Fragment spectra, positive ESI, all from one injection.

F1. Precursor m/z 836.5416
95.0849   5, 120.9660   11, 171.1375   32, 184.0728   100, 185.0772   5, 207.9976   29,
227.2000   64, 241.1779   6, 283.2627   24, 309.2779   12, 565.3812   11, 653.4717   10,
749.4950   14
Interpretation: A weak lead: PS 40:6, C46H78NO10P, [M+H]+. Retention 41.1 min.
Peaks:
- 309.2779 C20H37O2+
- 283.2627 C18H35O2+
- 241.1779 C14H25O3+
- 227.2000 C14H27O2+
- 184.0728 C5H15NO4P+
- 171.1375 C10H19O2+
- 95.0849 C7H11+

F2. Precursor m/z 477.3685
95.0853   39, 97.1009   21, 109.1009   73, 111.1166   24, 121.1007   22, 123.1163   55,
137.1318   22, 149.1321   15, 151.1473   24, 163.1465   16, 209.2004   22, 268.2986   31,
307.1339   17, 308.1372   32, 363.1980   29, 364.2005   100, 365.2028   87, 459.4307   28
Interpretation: Fragments with one fitting formula: 149.1321 C11H17+, 123.1163 C9H15+, 121.1007 C9H13+, 111.1166 C8H15+, 109.1009 C8H13+, 97.1009 C7H13+, 95.0853 C7H11+. Retention 40.2 min.

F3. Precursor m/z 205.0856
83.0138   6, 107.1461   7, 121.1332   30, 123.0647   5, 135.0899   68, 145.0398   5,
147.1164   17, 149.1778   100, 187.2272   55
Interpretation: Composition C12H13O3+; not identified further. This scan alone may not settle the call. Some main peaks are unassigned, so the spectrum may be mixed. Retention 40.8 min.

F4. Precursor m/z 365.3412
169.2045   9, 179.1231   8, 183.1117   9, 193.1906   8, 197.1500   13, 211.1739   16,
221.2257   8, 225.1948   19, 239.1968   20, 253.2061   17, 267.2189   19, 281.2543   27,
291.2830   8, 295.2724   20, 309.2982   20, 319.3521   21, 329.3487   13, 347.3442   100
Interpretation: Composition C24H45O2+; not identified further. This scan alone may not settle the call. Some main peaks are unassigned, so the spectrum may be mixed. Retention 40.3 min.

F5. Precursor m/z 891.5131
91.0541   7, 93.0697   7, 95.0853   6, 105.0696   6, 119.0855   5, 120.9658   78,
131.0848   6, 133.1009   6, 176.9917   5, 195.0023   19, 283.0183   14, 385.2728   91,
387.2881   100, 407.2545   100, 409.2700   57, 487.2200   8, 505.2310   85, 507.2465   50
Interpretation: C50H77NaO10P+; most likely C50H77O10P as [M+Na]+. No structure assigned. Retention 41.8 min.
Peaks:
- 195.0023 C3H9NaO6P+
- 176.9917 C3H7NaO5P+
- 133.1009 C10H13+
- 131.0848 C10H11+
- 119.0855 C9H11+
- 105.0696 C8H9+
- 95.0853 C7H11+
- 93.0697 C7H9+
- 91.0541 C7H7+

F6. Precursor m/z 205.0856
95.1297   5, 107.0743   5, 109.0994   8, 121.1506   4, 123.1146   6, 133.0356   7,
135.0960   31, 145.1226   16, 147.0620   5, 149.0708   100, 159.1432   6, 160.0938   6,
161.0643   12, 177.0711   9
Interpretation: Composition C12H13O3+; not identified further. This scan alone may not settle the call. Some main peaks are unassigned, so the spectrum may be mixed. Retention 39.8 min.

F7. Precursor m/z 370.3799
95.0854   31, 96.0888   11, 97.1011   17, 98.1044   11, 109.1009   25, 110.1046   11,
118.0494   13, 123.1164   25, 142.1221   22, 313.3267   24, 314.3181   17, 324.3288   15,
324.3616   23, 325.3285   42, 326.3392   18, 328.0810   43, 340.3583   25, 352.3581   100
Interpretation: Precursor loses C4H8 to 314.3181. Fragments with one fitting formula: 123.1164 C9H15+, 118.0494 C4H8NO3+, 109.1009 C8H13+, 97.1011 C7H13+, 95.0854 C7H11+. Retention 41.5 min.

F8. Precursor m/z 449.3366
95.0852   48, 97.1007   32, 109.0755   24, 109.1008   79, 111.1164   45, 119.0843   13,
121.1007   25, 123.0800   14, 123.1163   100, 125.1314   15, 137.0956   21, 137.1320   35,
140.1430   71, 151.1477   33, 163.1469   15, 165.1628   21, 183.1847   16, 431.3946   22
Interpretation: Ranked ion formulas (unconfirmed): C26H45N2O4+ (92% of fragment height). If right, neutral C26H44N2O4, [M+H]+. Assuming C26H45N2O4+: main product ions: 183.1847 C11H23N2+, 165.1628 C12H21+, 163.1469 C12H19+, 151.1477 C11H19+, 140.1430 C9H18N+, 137.1320 C10H17+, 137.0956 C9H13O+, 125.1314 C9H17+, 123.1163 C9H15+, 123.0800 C8H11O+, 121.1007 C9H13+, 119.0843 C9H11+, 111.1164 C8H15+, 109.1008 C8H13+, 109.0755 C6H9N2+, 97.1007 C7H13+, 95.0852 C7H11+. Retention 41.2 min.

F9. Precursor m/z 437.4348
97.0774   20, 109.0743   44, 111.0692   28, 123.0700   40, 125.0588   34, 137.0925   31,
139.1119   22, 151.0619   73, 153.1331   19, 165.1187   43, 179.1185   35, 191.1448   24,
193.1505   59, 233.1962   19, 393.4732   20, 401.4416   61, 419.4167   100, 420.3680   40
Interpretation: Tentative composition C29H57O2+. This scan alone may not settle the call. Some main peaks are unassigned, so the spectrum may be mixed. Retention 40.4 min.

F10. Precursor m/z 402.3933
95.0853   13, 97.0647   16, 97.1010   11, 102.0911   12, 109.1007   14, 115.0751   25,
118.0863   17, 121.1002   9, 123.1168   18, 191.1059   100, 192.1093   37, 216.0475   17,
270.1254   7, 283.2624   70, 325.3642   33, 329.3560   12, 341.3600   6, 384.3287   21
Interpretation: Tentative composition C24H52NO3+. Another ion of the same compound would help confirm this. Retention 41.2 min.

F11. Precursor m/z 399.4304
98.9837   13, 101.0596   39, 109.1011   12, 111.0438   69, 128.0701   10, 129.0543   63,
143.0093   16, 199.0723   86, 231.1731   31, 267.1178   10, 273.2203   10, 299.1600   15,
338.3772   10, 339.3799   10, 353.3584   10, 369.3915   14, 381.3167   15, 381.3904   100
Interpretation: Fragments with one fitting formula: 109.1011 C8H13+. Retention 41.7 min.

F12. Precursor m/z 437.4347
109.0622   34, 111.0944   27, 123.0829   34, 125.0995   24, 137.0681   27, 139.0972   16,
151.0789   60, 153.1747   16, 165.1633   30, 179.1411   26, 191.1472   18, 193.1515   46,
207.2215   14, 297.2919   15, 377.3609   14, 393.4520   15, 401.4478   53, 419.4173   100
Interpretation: Composition C29H57O2+; not identified further. This scan alone may not settle the call. Some main peaks are unassigned, so the spectrum may be mixed. Retention 41.5 min.

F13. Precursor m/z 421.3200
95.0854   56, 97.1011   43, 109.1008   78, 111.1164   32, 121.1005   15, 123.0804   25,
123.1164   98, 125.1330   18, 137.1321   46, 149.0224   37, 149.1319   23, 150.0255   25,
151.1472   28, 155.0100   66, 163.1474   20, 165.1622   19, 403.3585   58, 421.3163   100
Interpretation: Fragments with one fitting formula: 149.1319 C11H17+, 137.1321 C10H17+, 125.1330 C9H17+, 123.1164 C9H15+, 111.1164 C8H15+, 109.1008 C8H13+, 97.1011 C7H13+, 95.0854 C7H11+. Retention 41.3 min.

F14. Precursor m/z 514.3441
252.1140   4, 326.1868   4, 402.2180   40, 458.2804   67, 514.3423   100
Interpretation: Ranked ion formulas (unconfirmed): C31H49NO3P+ (100% of fragment height). Precursor loses C4H8 to 458.2804. Retention 39.6 min.

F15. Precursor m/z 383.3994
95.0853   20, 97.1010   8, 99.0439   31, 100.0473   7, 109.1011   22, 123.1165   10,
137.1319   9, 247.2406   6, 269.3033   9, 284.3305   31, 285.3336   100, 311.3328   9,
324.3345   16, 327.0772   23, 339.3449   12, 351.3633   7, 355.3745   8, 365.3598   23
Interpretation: Fragments with one fitting formula: 123.1165 C9H15+, 109.1011 C8H13+, 97.1010 C7H13+, 95.0853 C7H11+. Retention 41.0 min.

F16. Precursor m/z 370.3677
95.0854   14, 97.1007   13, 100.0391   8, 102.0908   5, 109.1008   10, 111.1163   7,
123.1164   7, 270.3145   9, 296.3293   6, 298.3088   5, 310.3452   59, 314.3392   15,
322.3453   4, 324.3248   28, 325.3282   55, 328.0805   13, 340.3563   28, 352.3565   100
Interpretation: Tentative composition C23H48NO2+. This scan alone may not settle the call. Retention 39.6 min.
Peaks:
- 352.3565 C23H46NO+
- 340.3563 C22H46NO+
- 324.3248 C21H42NO+
- 322.3453 C22H44N+
- 314.3392 C20H44NO+
- 310.3452 C21H44N+
- 298.3088 C19H40NO+
- 296.3293 C20H42N+
- 270.3145 C18H40N+
- 123.1164 C9H15+
- 111.1163 C8H15+
- 109.1008 C8H13+
- 102.0908 C5H12NO+
- 97.1007 C7H13+
- 95.0854 C7H11+

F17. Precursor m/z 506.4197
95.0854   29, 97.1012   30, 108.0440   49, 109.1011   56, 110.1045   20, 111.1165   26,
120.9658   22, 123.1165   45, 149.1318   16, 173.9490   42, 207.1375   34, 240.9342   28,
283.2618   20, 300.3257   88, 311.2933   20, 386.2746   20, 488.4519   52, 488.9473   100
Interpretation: Fragments with one fitting formula: 123.1165 C9H15+, 111.1165 C8H15+, 109.1011 C8H13+, 97.1012 C7H13+, 95.0854 C7H11+. Retention 41.3 min.

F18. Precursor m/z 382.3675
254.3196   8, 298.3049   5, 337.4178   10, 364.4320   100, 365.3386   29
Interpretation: Composition C24H48NO2+; not identified further. This scan alone may not settle the call. Some main peaks are unassigned, so the spectrum may be mixed. Retention 39.9 min.

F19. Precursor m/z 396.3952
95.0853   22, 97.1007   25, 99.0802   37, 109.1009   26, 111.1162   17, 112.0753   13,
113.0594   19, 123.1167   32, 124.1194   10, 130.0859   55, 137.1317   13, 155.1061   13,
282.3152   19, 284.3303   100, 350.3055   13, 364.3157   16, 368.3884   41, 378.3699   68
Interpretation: Fragments with one fitting formula: 123.1167 C9H15+, 111.1162 C8H15+, 109.1009 C8H13+, 97.1007 C7H13+, 95.0853 C7H11+. Retention 40.5 min.

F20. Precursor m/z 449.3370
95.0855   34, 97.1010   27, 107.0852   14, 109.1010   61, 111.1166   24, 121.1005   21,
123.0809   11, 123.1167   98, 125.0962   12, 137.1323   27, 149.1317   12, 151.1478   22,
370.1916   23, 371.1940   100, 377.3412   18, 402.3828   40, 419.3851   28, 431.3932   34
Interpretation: Fragments with one fitting formula: 151.1478 C11H19+, 137.1323 C10H17+, 123.1167 C9H15+, 111.1166 C8H15+, 109.1010 C8H13+, 107.0852 C8H11+, 97.1010 C7H13+, 95.0855 C7H11+. Retention 39.4 min.

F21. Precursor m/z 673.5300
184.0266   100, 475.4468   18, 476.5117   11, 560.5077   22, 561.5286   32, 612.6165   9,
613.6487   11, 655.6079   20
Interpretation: Tentative composition C37H74N2O6P+. This scan alone may not settle the call. Retention 41.1 min.

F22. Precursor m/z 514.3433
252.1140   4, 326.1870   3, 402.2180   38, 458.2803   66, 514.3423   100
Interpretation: Ranked ion formulas (unconfirmed): C31H49NO3P+ (100% of fragment height). Precursor loses C4H8 to 458.2803. Retention 40.7 min.

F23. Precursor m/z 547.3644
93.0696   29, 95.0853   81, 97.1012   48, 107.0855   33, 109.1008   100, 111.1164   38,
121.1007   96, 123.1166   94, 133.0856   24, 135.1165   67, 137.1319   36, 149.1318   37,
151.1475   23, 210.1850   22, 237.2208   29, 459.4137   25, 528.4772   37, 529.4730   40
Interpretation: Fragments with one fitting formula: 135.1165 C10H15+, 123.1166 C9H15+, 121.1007 C9H13+, 111.1164 C8H15+, 109.1008 C8H13+, 107.0855 C8H11+, 97.1012 C7H13+, 95.0853 C7H11+, 93.0696 C7H9+. Retention 41.2 min.

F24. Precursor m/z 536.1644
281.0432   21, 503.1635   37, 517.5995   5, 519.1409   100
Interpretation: Likely siloxane background ion. This scan alone may not settle the call. Retention 39.4 min.

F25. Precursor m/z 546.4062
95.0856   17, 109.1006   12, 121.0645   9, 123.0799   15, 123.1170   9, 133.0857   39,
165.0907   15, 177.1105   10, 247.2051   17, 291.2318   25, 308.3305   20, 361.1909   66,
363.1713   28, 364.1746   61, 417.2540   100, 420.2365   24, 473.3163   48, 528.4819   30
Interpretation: Fragments with one fitting formula: 123.1170 C9H15+, 95.0856 C7H11+. Retention 40.1 min.

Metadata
Sample origin: Homo sapiens
Mass spectrometer: LTQ Orbitrap Velos
Time: 48 h
Treatment: icMERS-CoV infection
Method: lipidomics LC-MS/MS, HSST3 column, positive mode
Material: primary lung fibroblasts
Data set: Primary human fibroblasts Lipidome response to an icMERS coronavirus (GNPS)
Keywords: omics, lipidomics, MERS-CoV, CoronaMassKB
